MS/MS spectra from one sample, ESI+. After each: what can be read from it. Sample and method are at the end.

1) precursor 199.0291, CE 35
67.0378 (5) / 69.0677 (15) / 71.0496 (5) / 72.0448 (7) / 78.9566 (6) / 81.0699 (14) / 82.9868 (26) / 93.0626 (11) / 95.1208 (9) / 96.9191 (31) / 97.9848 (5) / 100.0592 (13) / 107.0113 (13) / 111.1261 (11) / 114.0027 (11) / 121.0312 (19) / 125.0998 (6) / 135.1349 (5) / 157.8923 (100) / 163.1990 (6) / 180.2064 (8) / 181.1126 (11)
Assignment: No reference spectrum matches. Formula: undetermined. By mass alone: 72.0448 C3H6NO+. Eluted at 53.6 min.

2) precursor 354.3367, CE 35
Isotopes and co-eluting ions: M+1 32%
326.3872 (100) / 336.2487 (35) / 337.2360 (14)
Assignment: Best ion formula, uncertain: C22H44NO2+. Much of the strong signal is not assigned to this ion. Eluted at 53.6 min.

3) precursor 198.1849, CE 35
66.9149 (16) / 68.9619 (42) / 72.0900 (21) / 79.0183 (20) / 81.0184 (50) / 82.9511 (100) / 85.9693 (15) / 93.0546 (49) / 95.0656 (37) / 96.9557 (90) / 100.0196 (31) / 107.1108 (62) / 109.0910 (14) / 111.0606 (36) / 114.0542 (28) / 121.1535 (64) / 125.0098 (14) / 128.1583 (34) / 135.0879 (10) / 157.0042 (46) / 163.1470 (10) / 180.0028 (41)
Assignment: Best ion formula, uncertain: C12H24NO+. Much of the strong signal is not assigned to this ion. Eluted at 53.7 min.

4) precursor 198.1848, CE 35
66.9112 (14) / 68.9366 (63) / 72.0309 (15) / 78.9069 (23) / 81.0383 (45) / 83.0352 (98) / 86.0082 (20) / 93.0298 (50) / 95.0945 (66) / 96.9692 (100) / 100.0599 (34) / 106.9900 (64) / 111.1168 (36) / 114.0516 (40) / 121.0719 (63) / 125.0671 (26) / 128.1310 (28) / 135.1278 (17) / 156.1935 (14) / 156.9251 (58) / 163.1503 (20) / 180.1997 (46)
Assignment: Best ion formula, uncertain: C12H24NO+. This scan alone may not settle the call. Much of the strong signal is not assigned to this ion. Eluted at 54.1 min.

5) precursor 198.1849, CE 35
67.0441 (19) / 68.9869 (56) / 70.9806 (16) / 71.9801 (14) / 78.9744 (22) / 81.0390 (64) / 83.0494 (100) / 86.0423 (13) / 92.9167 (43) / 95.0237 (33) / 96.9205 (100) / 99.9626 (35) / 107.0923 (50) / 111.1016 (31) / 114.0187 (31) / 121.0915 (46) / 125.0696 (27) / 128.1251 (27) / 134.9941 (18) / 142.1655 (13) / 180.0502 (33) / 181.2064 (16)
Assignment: Best ion formula, uncertain: C12H24NO+. Much of the strong signal is not assigned to this ion. Eluted at 54.2 min.

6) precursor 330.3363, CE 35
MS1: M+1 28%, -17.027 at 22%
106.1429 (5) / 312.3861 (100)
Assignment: Best ion formula, uncertain: C20H44NO2+. Much of the strong signal is not assigned to this ion. Eluted at 54.3 min.

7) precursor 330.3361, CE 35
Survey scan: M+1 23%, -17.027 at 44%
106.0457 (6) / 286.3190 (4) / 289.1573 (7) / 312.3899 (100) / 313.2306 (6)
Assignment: Best ion formula, uncertain: C20H44NO2+. Much of the strong signal is not assigned to this ion. Eluted at 54.3 min.

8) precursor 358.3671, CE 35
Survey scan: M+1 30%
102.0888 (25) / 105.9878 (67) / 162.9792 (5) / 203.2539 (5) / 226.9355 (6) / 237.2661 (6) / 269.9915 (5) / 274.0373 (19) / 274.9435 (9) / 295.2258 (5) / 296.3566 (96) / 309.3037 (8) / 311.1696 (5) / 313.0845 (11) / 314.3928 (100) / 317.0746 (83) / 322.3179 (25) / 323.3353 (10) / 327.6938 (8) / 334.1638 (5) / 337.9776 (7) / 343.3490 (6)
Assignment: Best ion formula, uncertain: C22H48NO2+. Much of the strong signal is not assigned to this ion. Eluted at 54.4 min.

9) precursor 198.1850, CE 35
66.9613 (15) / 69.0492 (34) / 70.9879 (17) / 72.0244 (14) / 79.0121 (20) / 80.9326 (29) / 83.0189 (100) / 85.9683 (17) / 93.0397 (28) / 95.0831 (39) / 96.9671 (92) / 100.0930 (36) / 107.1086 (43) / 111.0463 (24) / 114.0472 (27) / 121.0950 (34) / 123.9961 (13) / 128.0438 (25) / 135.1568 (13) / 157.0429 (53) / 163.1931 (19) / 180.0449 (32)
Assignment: Best ion formula, uncertain: C12H24NO+. Much of the strong signal is not assigned to this ion. The spectrum may be mixed. Eluted at 54.5 min.

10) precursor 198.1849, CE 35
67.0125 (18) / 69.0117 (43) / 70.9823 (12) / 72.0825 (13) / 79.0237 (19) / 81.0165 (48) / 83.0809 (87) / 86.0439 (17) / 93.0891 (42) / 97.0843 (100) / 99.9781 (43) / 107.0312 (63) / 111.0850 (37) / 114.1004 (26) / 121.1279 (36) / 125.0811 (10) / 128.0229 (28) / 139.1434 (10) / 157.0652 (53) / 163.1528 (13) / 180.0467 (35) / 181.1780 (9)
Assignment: Best ion formula, uncertain: C12H24NO+. Much of the strong signal is not assigned to this ion. Eluted at 54.6 min.

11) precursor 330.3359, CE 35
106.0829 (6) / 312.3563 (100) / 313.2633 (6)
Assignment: Best ion formula, uncertain: C20H44NO2+. Much of the strong signal is not assigned to this ion. Eluted at 54.7 min.

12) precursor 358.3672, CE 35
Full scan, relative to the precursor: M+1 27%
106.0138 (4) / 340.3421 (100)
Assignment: Best ion formula, uncertain: C22H48NO2+. Much of the strong signal is not assigned to this ion. Eluted at 54.7 min.

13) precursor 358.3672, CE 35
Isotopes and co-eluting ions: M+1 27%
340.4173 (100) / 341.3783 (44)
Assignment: Best ion formula, uncertain: C22H48NO2+. Much of the strong signal is not assigned to this ion. Eluted at 54.7 min.

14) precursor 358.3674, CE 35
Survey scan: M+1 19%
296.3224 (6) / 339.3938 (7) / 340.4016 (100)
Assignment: Best ion formula, uncertain: C22H48NO2+. Much of the strong signal is not assigned to this ion. Eluted at 54.8 min.

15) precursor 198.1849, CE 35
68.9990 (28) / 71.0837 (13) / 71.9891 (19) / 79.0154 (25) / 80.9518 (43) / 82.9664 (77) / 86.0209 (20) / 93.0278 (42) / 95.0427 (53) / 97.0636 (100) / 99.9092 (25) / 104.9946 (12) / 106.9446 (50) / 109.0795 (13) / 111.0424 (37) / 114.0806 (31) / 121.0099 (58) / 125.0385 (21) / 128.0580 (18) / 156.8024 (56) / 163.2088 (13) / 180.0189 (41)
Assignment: Best ion formula, uncertain: C12H24NO+. Much of the strong signal is not assigned to this ion. Eluted at 55.0 min.

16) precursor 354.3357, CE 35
267.1963 (6) / 312.8727 (12) / 318.2645 (11) / 336.3258 (100) (C22H42NO+ loss of H2O) / 337.2617 (29) / 345.3025 (5)
Assignment: Best ion formula, uncertain: C22H44NO2+. Eluted at 55.0 min.

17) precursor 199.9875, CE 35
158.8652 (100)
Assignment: Likely inorganic or metal-containing ion. This scan alone may not settle the call. Eluted at 55.1 min.

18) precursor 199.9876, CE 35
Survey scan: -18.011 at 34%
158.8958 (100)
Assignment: Likely inorganic or metal-containing ion. Eluted at 55.1 min.

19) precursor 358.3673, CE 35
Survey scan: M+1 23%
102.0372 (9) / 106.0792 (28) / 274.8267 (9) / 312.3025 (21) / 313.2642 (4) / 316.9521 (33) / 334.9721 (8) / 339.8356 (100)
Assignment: Best ion formula, uncertain: C22H48NO2+. Much of the strong signal is not assigned to this ion. Eluted at 55.2 min.

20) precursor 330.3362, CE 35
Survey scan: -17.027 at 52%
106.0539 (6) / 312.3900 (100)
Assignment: Best ion formula, uncertain: C20H44NO2+. Much of the strong signal is not assigned to this ion. Eluted at 55.2 min.

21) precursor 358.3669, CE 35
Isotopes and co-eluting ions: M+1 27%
106.0656 (4) / 340.3560 (100) (C22H46NO+ loss of H2O)
Assignment: Best ion formula, uncertain: C22H48NO2+. Eluted at 55.2 min.

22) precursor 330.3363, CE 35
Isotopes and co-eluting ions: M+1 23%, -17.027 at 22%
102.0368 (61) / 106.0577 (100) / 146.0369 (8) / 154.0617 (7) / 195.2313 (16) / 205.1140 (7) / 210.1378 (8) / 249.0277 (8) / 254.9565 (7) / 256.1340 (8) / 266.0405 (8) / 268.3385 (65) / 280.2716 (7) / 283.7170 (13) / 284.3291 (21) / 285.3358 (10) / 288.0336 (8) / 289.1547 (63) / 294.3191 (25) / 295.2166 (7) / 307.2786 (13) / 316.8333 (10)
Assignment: Best ion formula, uncertain: C20H44NO2+. Much of the strong signal is not assigned to this ion. Eluted at 55.2 min.

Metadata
Instrument: LTQ-FT (Thermo Fisher Scientific)
Run details: blank injection
Study: LC-MS analysis of parsley
Accession: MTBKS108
